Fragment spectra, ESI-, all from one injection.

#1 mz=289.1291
289.1293 14 C13H21O7- precursor
274.9133 8
188.8443 8
118.1475 10
98.0787 8
60.0172 8
59.0138 100 C2H3O2-
57.0343 10 C3H5O-
Assignment: Ion formula C13H21O7-; adduct and structure open. This scan alone may not settle the call. Confidence 0.97. The spectrum may be mixed. Retention 426 s. CE 30.

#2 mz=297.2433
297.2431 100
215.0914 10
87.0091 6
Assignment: Ion formula C18H33O3-; adduct and structure open. This scan alone may not settle the call. The spectrum may be mixed. Retention 426 s. CE 30.

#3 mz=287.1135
287.1139 16 C13H19O7- precursor
253.1824 6
227.9737 9
203.9727 10
166.8014 5
94.0113 5
87.0087 10 C3H3O3-
63.0460 5 C2H7O2-
59.0138 100 C2H3O2-
57.0343 6 C3H5O-
Assignment: Tentative composition C13H19O7-. Confidence 0.56. The spectrum may be mixed. Retention 426 s. CE 30.

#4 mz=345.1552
345.1575 42 C16H25O8- precursor
87.0086 35 C3H3O3-
63.0801 16
59.0138 100 C2H3O2-
Assignment: Tentative composition C16H25O8-. Confidence 0.90. Retention 426 s. CE 30.

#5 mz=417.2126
221.9763 11
113.0607 16 C6H9O2-
64.8924 14
59.0138 100 C2H3O2-
Assignment: Ion formula C20H33O9-; adduct and structure open. This scan alone may not settle the call. Confidence 0.95. The spectrum may be mixed. Retention 426 s. CE 30.

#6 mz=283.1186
239.1635 69
201.0250 75
99.0449 60 C5H7O2-
83.0502 100 C5H7O-
Assignment: Tentative composition C14H19O6-. This scan alone may not settle the call. Confidence 0.88. The spectrum may be mixed. Retention 427 s. CE 30.

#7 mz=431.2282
376.4004 22
315.3219 22
87.0087 43 C3H3O3-
59.0138 100 C2H3O2-
Assignment: Tentative composition C21H35O9-. Confidence 0.85. Retention 426 s. CE 30.

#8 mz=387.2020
387.2024 38 C19H31O8- precursor
174.0510 14
143.0722 16 C7H11O3-
141.0168 44
87.0092 26 C3H3O3-
59.0138 100 C2H3O2-
Assignment: Tentative composition C19H31O8-. Confidence 0.57. The spectrum may be mixed. Retention 427 s. CE 30.

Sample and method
Source: Caenorhabditis elegans
MS platform: Thermo Orbitrap ID-X Tribrid
Preparation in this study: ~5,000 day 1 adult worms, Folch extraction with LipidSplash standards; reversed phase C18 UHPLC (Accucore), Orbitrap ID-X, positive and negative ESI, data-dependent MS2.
Material: whole worms (day 1 adults)
Method: negative mode lipidomics, C18
Genotype: osm-8(dr170) mutant
Time: day 1 adult
Medium: NGM plates with OP50, 51 mM NaCl
Study: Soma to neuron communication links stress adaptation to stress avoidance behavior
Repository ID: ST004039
